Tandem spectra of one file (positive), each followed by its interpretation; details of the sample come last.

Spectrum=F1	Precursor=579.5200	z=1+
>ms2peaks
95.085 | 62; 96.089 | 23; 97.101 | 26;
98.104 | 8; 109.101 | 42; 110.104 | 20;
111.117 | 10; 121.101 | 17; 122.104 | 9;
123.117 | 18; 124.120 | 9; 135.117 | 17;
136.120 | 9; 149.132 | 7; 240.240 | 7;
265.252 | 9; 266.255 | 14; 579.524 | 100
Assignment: Low-mass fragments fit 149.132 C11H17+, 135.117 C10H15+, 123.117 C9H15+, 121.101 C9H13+, 111.117 C8H15+, 109.101 C8H13+, 97.101 C7H13+, 95.085 C7H11+. RT = 25.8 min

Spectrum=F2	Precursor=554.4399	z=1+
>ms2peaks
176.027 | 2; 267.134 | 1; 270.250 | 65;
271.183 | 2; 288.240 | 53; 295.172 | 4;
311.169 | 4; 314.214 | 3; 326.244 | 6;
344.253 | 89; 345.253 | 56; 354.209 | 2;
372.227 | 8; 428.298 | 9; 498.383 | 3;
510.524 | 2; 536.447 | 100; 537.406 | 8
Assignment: Ion formula probably C32H60NO6+. A better scan would help confirm this. RT = 25.9 min

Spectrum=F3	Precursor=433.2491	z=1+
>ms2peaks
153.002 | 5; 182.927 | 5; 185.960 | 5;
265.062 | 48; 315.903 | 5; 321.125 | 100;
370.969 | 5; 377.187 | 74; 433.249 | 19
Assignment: Likely formula C25H37O4P ([M+H]+, ion C25H38O4P+). RT = 25.3 min.
Fragment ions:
m/z 433.249 C25H38O4P+ (precursor)
m/z 377.187 C21H30O4P+ loss of C4H8
m/z 321.125 C17H22O4P+
m/z 265.062 C13H14O4P+

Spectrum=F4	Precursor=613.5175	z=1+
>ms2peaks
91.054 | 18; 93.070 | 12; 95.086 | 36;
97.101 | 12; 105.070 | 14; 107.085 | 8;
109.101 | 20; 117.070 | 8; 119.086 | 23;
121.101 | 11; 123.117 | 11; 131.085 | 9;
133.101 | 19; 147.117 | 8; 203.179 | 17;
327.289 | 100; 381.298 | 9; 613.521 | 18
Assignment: Ion formula probably C40H69O4+. RT = 25.4 min.
Fragment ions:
m/z 613.521 C40H69O4+ (precursor)
m/z 381.298 C23H41O4+
m/z 327.289 C20H39O3+
m/z 203.179 C15H23+
m/z 147.117 C11H15+
m/z 133.101 C10H13+
m/z 131.085 C10H11+
m/z 123.117 C9H15+
m/z 121.101 C9H13+
m/z 119.086 C9H11+
m/z 117.070 C9H9+
m/z 109.101 C8H13+
m/z 107.085 C8H11+
m/z 105.070 C8H9+
m/z 97.101 C7H13+
m/z 95.086 C7H11+
m/z 93.070 C7H9+
m/z 91.054 C7H7+

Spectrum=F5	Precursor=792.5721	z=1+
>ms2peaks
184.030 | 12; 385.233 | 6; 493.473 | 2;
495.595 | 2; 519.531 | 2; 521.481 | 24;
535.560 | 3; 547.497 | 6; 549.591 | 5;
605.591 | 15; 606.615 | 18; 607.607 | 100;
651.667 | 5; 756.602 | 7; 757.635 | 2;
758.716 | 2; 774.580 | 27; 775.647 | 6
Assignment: Ion formula probably C42H83NO10P+. RT = 25.4 min

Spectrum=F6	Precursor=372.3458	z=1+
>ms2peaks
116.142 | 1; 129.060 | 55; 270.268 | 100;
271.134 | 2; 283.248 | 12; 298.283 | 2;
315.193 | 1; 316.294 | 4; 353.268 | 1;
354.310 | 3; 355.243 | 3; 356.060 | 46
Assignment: Ion formula probably C22H46NO3+. A better scan would help confirm this. Much of the strong signal is not assigned to this ion. RT = 25.9 min

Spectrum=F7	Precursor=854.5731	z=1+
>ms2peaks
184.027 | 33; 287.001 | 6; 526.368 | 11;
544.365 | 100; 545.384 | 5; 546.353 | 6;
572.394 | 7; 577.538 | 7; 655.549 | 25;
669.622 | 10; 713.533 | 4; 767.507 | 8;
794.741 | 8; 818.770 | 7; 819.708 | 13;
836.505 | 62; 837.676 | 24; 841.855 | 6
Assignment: Ion formula probably C43H85NO13P+. A better scan would help confirm this. RT = 25.8 min

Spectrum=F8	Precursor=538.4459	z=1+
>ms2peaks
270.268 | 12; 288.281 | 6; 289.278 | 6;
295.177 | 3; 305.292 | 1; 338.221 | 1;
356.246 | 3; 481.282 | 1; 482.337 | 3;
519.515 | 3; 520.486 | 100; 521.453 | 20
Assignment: Ion formula probably C32H60NO5+. A better scan would help confirm this. Much of the strong signal is not assigned to this ion. RT = 25.7 min

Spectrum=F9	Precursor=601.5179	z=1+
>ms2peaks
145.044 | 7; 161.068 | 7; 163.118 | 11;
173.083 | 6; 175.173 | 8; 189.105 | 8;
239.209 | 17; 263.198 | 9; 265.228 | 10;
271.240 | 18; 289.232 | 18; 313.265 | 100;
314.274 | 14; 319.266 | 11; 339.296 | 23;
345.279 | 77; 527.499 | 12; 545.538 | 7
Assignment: Ion formula probably C39H69O4+. Much of the strong signal is not assigned to this ion. RT = 25.5 min

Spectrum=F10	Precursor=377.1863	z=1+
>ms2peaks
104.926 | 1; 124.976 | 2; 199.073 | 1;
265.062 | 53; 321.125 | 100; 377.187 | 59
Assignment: Ion formula probably C21H30O4P+. Likely class: Organic phosphoric acids and derivatives. RT = 25.3 min.
Fragment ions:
m/z 377.187 C21H30O4P+ (precursor)
m/z 321.125 C17H22O4P+ loss of C4H8
m/z 265.062 C13H14O4P+
Candidates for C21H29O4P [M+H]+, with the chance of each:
21% bis(4-tert-butylphenyl) methyl phosphate, COP(=O)(Oc1ccc(C(C)(C)C)cc1)Oc1ccc(C(C)(C)C)cc1
4% bis(2-tert-butylphenyl) methyl phosphate, COP(=O)(Oc1ccccc1C(C)(C)C)Oc1ccccc1C(C)(C)C
75% something else

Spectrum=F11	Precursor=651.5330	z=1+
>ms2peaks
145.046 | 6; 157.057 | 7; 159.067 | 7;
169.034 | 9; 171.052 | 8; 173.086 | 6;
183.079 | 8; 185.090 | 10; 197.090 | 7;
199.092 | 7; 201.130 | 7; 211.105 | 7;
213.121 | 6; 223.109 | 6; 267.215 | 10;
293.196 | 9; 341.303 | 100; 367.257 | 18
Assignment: Likely formula C43H72O5 ([M+H-H2O]+, ion C43H71O4+). Likely class: Glycerolipids. A better scan would help confirm this. RT = 25.9 min.
Fragment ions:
m/z 341.303 C21H41O3+
m/z 183.079 C13H11O+

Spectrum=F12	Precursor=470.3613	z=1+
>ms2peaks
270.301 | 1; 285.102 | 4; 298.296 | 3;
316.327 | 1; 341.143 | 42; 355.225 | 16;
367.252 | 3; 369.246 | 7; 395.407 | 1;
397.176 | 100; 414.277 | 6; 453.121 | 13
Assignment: Composition C30H48NO3+; not identified further. A better scan would help confirm this. Much of the strong signal is not assigned to this ion. RT = 25.9 min

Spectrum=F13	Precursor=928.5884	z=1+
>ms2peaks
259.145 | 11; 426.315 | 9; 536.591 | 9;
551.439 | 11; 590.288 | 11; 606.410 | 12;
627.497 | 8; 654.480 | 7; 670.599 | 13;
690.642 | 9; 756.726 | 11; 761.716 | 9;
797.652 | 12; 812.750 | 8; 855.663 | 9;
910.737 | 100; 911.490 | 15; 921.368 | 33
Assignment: Ion formula probably C49H87NO13P+. Much of the strong signal is not assigned to this ion. RT = 25.9 min

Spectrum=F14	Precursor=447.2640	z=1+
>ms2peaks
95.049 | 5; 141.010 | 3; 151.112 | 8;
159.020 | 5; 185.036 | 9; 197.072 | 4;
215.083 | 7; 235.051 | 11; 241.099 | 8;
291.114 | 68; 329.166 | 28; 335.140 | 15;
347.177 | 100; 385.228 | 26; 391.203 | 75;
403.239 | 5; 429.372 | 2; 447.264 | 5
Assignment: Ion formula probably C26H40O4P+. RT = 26.0 min.
Fragment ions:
m/z 447.264 C26H40O4P+ (precursor)
m/z 403.239 C24H36O3P+ loss of C2H4O
m/z 391.203 C22H32O4P+ loss of C4H8
m/z 347.177 C20H28O3P+
m/z 335.140 C18H24O4P+
m/z 291.114 C16H20O3P+
m/z 241.099 C12H18O3P+
m/z 235.051 C12H12O3P+
m/z 215.083 C10H16O3P+
m/z 185.036 C8H10O3P+
m/z 159.020 C6H8O3P+
m/z 151.112 C10H15O+
m/z 95.049 C6H7O+

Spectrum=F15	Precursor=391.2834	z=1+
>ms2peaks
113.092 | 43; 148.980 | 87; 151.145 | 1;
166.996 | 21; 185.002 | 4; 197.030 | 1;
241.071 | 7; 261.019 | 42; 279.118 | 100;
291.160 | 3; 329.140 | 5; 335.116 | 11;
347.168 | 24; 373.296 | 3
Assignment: Ion formula probably C24H39O4+. A better scan would help confirm this. Much of the strong signal is not assigned to this ion. RT = 25.8 min

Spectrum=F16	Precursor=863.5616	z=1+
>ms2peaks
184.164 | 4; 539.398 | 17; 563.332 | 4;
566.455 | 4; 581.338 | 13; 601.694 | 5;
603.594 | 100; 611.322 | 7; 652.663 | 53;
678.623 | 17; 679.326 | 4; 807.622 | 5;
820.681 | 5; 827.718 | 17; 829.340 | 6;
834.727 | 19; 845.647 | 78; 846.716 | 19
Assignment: Ion formula probably C45H84O13P+. A better scan would help confirm this. Much of the strong signal is not assigned to this ion. RT = 26.1 min

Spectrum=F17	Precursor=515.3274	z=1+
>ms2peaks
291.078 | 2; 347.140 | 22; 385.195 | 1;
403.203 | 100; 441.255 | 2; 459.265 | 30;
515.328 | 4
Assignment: Likely formula C31H47O4P ([M+H]+, ion C31H48O4P+). RT = 25.4 min.
Fragment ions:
m/z 515.328 C31H48O4P+ (precursor)
m/z 459.265 C27H40O4P+ loss of C4H8
m/z 403.203 C23H32O4P+
m/z 347.140 C19H24O4P+

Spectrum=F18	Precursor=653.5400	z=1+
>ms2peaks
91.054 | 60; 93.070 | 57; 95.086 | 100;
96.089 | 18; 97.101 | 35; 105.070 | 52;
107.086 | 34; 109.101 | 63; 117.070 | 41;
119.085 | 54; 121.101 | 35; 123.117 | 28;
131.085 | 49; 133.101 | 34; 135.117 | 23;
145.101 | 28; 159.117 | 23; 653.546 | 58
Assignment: Low-mass fragments fit 159.117 C12H15+, 145.101 C11H13+, 135.117 C10H15+, 133.101 C10H13+, 131.085 C10H11+, 123.117 C9H15+, 121.101 C9H13+, 119.085 C9H11+, 117.070 C9H9+, 109.101 C8H13+, 107.086 C8H11+, 105.070 C8H9+, 97.101 C7H13+, 95.086 C7H11+, 93.070 C7H9+, 91.054 C7H7+. Possible markers: 91.054 (benzyl or tropylium). Ranked ion formulas (unconfirmed): C43H74O2P+ (score 0.08, explains 93%). RT = 26.0 min

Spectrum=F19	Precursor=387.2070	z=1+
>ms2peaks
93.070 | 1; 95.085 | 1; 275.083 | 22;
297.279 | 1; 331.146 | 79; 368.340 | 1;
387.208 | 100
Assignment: Likely formula C24H31ClO2 ([M+H]+, ion C24H32ClO2+). A better scan would help confirm this. RT = 25.7 min.
Fragment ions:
m/z 387.208 C24H32ClO2+ (precursor)
m/z 331.146 C20H24ClO2+ loss of C4H8
m/z 275.083 C16H16ClO2+
Candidates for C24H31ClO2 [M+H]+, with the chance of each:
31% CC(C)(C)C1=CC(=C2C=C(C(C)(C)C)C(=O)C(C(C)(C)C)=C2)C=C(Cl)C1=O
69% something else

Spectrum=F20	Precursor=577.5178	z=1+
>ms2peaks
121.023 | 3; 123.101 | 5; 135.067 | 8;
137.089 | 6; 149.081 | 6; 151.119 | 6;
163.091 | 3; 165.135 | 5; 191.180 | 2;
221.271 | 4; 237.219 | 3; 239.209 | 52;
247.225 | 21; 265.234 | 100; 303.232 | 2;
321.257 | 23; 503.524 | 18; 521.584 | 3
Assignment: Composition C37H69O4+; not identified further. A better scan would help confirm this. Much of the strong signal is not assigned to this ion. RT = 25.9 min

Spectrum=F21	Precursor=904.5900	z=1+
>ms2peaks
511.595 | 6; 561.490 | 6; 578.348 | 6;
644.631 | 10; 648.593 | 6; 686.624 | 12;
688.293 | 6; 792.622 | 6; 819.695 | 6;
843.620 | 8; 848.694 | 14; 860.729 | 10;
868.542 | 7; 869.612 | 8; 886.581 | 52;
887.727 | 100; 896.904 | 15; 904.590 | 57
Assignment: Ion formula probably C47H87NO13P+. A better scan would help confirm this. RT = 25.6 min

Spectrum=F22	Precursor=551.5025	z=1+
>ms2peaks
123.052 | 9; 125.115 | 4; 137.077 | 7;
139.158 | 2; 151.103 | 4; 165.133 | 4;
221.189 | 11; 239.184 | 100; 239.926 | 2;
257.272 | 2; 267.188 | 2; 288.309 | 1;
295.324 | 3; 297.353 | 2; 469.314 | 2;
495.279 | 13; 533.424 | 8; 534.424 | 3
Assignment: Composition C35H67O4+; not identified further. A better scan would help confirm this. RT = 25.8 min

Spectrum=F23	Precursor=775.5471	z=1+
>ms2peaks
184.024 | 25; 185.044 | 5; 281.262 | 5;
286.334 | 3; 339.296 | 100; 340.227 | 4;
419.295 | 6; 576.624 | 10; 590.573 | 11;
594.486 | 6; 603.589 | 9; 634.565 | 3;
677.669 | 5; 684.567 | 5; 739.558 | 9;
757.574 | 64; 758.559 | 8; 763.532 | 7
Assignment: Ion formula probably C42H80O10P+. Much of the strong signal is not assigned to this ion. RT = 25.5 min

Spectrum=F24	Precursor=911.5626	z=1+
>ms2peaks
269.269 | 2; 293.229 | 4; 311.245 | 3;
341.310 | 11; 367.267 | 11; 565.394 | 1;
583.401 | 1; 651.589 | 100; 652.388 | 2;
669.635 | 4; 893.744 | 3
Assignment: Likely the lipid PI 40:6 (C49H83O13P, [M+H]+). A better scan would help confirm this. RT = 26.0 min.
Fragment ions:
m/z 367.267 C18H39O7+

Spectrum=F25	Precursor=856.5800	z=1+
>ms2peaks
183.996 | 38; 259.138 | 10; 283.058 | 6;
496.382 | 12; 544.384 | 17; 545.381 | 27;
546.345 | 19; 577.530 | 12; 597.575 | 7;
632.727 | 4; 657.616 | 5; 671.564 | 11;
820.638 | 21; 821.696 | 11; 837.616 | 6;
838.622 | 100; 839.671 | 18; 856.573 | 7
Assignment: Ion formula probably C43H85NO13P+. What was isolated is the M+2 isotope of that ion. RT = 25.9 min

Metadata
Source: Homo sapiens
Acquired on: LTQ Orbitrap Velos
Preparation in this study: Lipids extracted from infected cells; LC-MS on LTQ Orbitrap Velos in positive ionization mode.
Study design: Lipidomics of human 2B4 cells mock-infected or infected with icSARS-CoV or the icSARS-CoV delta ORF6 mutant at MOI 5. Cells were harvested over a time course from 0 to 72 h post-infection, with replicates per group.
Dose: MOI 5
Method: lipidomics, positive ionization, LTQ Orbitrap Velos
Time: 60 h post-infection
Strain: 2B4
Treatment: mock infection
Material: cells
Dataset: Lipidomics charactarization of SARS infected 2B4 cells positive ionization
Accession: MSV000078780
